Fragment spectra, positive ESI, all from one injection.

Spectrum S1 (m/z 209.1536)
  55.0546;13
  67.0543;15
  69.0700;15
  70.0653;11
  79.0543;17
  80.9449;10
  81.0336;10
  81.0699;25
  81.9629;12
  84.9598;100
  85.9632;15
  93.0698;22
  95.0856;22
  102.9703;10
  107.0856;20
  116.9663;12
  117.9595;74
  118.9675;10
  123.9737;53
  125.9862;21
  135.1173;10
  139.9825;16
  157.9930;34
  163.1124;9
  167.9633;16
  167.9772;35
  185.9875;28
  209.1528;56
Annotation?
Small ions: 135.1173 C10H15+, 107.0856 C8H11+, 95.0856 C7H11+, 93.0698 C7H9+, 81.0699 C6H9+, 81.0336 C5H5O+, 79.0543 C6H7+, 69.0700 C5H9+, 67.0543 C5H7+, 55.0546 C4H7+. RT 357 s.

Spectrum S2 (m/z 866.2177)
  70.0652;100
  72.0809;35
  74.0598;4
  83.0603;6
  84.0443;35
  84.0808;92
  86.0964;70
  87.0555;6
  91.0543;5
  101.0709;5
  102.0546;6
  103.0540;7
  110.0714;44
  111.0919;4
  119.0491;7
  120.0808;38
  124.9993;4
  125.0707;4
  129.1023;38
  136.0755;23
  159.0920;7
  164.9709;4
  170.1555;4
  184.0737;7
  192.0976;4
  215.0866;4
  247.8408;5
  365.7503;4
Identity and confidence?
Small ions: 159.0920 C10H11N2+, 136.0755 C8H10NO+, 129.1023 C6H13N2O+, 120.0808 C8H10N+, 110.0714 C5H8N3+, 103.0540 C8H7+, 102.0546 C4H8NO2+, 91.0543 C7H7+, 87.0555 C3H7N2O+, 86.0964 C5H12N+, 84.0808 C5H10N+, 84.0443 C4H6NO+, 83.0603 C4H7N2+, 72.0809 C4H10N+, 70.0652 C4H8N+. RT 354 s.

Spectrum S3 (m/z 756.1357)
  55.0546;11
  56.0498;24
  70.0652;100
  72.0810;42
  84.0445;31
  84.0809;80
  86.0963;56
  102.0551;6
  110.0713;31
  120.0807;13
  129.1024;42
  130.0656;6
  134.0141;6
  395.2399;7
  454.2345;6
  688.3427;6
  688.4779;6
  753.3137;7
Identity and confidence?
Small ions: 130.0656 C9H8N+, 129.1024 C6H13N2O+, 120.0807 C8H10N+, 110.0713 C5H8N3+, 102.0551 C4H8NO2+, 86.0963 C5H12N+, 84.0809 C5H10N+, 84.0445 C4H6NO+, 72.0810 C4H10N+, 70.0652 C4H8N+, 56.0498 C3H6N+, 55.0546 C4H7+. RT 364 s.

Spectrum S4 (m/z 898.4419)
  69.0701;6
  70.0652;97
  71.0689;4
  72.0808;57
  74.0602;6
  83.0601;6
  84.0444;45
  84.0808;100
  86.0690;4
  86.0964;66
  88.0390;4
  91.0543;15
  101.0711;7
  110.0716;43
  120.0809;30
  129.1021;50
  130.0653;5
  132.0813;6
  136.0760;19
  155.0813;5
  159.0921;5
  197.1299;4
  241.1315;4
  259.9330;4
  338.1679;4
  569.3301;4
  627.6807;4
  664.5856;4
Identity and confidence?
Small ions: 159.0921 C10H11N2+, 136.0760 C8H10NO+, 132.0813 C9H10N+, 130.0653 C9H8N+, 129.1021 C6H13N2O+, 120.0809 C8H10N+, 110.0716 C5H8N3+, 101.0711 C4H9N2O+, 91.0543 C7H7+, 86.0964 C5H12N+, 84.0808 C5H10N+, 84.0444 C4H6NO+, 83.0601 C4H7N2+, 74.0602 C3H8NO+, 72.0808 C4H10N+, 70.0652 C4H8N+, 69.0701 C5H9+. RT 358 s.

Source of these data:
Organism: Mus musculus
Acquired on: Q Exactive
Preparation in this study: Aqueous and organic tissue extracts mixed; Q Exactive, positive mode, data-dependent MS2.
Extract: aqueous and organic extracts mixed
Method: Q Exactive, positive mode, ddMS2
Material: oesophagus tissue
Project: Mice GIMap Oesophagus Positive
